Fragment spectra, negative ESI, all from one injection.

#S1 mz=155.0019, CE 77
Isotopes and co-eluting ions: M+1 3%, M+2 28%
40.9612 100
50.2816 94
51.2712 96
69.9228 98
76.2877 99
Tentative composition C3H7O5S-. A better scan would help confirm this. Much of the strong signal is not assigned to this ion. Observed at 67 s.

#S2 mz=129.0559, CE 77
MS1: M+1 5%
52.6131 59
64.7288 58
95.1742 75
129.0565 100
Tentative composition C6H9O3-. A better scan would help confirm this. Observed at 64 s.

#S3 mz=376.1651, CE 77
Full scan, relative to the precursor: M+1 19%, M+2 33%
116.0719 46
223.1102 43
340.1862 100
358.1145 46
Composition C16H27ClN3O5-; not identified further. Another ion of the same compound would help confirm this. Observed at 65 s.

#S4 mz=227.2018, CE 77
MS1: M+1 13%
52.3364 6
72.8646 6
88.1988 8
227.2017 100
Composition C14H27O2-; not identified further. A better scan would help confirm this. Observed at 67 s.

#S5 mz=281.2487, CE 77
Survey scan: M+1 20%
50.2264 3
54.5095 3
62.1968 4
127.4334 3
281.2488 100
Composition C18H33O2-; not identified further. A better scan would help confirm this. Observed at 65 s.

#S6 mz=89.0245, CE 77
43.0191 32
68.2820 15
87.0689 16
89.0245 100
Composition C3H5O3-; not identified further. A better scan would help confirm this. (p = 0.98). Observed at 62 s.
Fragment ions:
- 89.0245 C3H5O3- (precursor)
- 43.0191 C2H3O- (loss of CH2O2)

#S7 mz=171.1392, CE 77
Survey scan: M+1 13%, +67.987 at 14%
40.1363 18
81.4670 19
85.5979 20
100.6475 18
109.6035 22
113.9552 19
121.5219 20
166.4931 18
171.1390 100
Tentative composition C10H19O2-. A better scan would help confirm this. Observed at 65 s.

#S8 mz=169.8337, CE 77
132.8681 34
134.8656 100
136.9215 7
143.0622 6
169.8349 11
Likely inorganic or metal-containing ion. (p = 0.65). Observed at 67 s.

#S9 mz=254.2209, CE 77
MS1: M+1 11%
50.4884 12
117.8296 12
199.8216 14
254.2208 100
Composition C16H29O2-; not identified further. What was isolated is the M+1 isotope of that ion. Observed at 61 s.

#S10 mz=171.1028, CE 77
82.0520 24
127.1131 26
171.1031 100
Ion C9H15O3-, likely [M-H]- of C9H16O3; structure open. A better scan would help confirm this. (p = 0.84) The spectrum may be mixed. Observed at 65 s.
Fragment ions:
- 171.1031 C9H15O3- (precursor)
- 127.1131 C8H15O- (loss of CO2)
Possible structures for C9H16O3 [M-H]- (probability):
- 13% 4-hydroperoxynon-3-enal, CCCCCC(=CCC=O)OO
- 7% FA 9:1+1O, O=CCCCCCCCC(=O)O
- 7% 8-oxo-nonanoic acid, CC(=O)CCCCCCC(=O)O
- 4% 6-methyl-7-oxooctanoic acid, CC(=O)C(C)CCCCC(=O)O
- 69% not listed

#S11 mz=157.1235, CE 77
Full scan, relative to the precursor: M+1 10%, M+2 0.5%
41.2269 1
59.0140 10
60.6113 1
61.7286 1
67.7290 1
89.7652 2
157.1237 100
Composition C9H17O2-; not identified further. A better scan would help confirm this. (p = 0.97). Observed at 65 s.
Fragment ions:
- 157.1237 C9H17O2- (precursor)
- 59.0140 C2H3O2- (loss of C7H14)
Possible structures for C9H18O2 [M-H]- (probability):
- 29% Heptyl acetate, CCCCCCCOC(C)=O
- 71% not listed

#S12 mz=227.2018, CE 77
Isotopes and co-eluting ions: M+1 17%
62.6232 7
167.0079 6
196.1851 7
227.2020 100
Composition C14H27O2-; not identified further. A better scan would help confirm this. Observed at 63 s.

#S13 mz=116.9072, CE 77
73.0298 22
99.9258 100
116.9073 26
Composition CCl3-; not identified further. Observed at 62 s.

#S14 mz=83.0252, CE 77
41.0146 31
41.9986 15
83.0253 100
Ion C3H3N2O-, likely [M-H]- of C3H4N2O; structure open. (p = 0.98). Observed at 65 s.
Fragment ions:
- 83.0253 C3H3N2O- (precursor)
- 41.9986 CNO- (loss of C2H3N)
Possible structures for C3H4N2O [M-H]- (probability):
- 35% N-cyanoacetamide, CC(=O)NC#N
- 65% not listed

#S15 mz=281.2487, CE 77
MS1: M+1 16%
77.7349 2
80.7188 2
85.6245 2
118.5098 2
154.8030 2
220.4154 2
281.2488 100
Composition C18H33O2-; not identified further. A better scan would help confirm this. Observed at 62 s.

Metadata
Organism: Escherichia coli
Instrument: Thermo Orbitrap Exploris 240
Strain: clinical isolate
Dose: 4x MIC
Time: 0 h
Material: bacterial cell pellet
Dataset: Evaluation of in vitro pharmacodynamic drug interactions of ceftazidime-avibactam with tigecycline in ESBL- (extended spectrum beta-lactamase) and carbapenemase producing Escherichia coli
